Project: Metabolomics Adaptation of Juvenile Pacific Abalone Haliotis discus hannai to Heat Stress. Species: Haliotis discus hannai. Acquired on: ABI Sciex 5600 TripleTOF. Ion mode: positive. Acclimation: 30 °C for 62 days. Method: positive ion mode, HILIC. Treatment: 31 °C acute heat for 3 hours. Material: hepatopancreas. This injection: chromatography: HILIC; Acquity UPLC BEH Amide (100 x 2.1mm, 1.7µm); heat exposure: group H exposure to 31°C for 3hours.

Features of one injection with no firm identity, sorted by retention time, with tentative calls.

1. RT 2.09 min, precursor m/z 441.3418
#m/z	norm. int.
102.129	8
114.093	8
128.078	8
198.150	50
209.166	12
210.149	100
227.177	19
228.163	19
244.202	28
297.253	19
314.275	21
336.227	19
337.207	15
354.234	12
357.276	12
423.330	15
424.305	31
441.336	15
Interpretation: Likely formula C23H44N4O4 ([M+H]+, ion C23H45N4O4+). This scan alone may not settle the call.
Fragment ions: 102.129 C6H16N+; 114.093 C6H12NO+; 198.150 C11H20NO2+; 209.166 C12H21N2O+; 227.177 C12H23N2O2+; 228.163 C12H22NO3+; 244.202 C12H26N3O2+; 297.253 C17H33N2O2+; 357.276 C19H37N2O4+ loss of C4H8N2

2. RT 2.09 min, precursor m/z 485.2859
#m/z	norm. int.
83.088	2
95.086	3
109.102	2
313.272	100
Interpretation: Composition C22H46O9P+; not identified further. Another ion of the same compound would help confirm this.

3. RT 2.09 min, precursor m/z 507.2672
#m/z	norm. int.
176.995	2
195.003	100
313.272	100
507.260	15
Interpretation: Composition C22H45NaO9P+; not identified further.

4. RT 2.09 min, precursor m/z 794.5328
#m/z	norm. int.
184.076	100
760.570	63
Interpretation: Likely formula C44H76NO9P ([M+H]+, ion C44H77NO9P+).

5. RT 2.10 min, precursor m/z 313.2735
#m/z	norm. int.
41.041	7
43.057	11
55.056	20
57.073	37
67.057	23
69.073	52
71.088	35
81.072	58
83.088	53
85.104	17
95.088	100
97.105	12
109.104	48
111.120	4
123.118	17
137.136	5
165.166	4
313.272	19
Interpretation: Ion formula probably C19H37O3+. May be an in-source fragment. Some main peaks are unassigned, so the spectrum may be mixed.

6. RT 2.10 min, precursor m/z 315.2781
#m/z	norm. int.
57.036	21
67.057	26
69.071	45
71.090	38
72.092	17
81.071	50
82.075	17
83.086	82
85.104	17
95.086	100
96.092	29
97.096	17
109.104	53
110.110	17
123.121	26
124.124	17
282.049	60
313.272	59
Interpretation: Low-mass fragments fit 95.086 C7H11+, 83.086 C6H11+, 81.071 C6H9+, 69.071 C5H9+.

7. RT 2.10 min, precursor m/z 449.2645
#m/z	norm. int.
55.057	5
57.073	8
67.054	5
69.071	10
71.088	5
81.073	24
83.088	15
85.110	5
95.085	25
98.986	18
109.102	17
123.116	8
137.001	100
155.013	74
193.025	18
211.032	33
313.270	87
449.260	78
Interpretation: Low-mass fragments fit 109.102 C8H13+, 69.071 C5H9+.

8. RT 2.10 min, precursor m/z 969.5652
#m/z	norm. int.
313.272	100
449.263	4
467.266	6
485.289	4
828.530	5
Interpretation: Ion formula probably C44H91O18P2+. Another ion of the same compound would help confirm this.

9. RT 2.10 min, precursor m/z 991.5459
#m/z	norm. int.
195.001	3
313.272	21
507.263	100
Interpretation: Likely the lipid LPG 16:0 (C22H45O9P, [2M+Na]+). Another ion of the same compound would help confirm this.

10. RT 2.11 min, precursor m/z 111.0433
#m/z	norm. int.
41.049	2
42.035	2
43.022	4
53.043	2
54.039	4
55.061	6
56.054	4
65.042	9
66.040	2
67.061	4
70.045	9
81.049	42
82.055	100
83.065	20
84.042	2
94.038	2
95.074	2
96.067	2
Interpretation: Ion formula probably C6H7O2+. May be an in-source fragment. Some main peaks are unassigned, so the spectrum may be mixed.

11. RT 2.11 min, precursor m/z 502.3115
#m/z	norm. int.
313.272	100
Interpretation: Composition C22H49NO9P+; not identified further. Another ion of the same compound would help confirm this.

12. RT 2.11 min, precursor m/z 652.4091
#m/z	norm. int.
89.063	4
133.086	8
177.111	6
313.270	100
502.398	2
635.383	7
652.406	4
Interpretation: Ion formula probably C28H62NO15+. This scan alone may not settle the call. Some main peaks are unassigned, so the spectrum may be mixed.

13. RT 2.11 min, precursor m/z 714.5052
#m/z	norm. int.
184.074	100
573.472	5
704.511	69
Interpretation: Ion formula probably C37H74NNaO8P+. Another ion of the same compound would help confirm this.

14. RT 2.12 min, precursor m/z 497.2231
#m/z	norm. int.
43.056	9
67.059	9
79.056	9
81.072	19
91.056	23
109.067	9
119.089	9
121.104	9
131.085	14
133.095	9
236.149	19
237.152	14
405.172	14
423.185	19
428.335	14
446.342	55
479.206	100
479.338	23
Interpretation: Low-mass fragments fit 121.104 C9H13+, 109.067 C7H9O+, 81.072 C6H9+, 79.056 C6H7+, 43.056 C3H7+.

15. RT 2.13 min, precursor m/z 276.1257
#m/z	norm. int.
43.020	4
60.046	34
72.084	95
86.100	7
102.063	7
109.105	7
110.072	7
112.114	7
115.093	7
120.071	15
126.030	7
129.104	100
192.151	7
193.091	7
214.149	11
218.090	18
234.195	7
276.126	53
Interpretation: Low-mass fragments fit 129.104 C6H13N2O+, 112.114 C7H14N+.
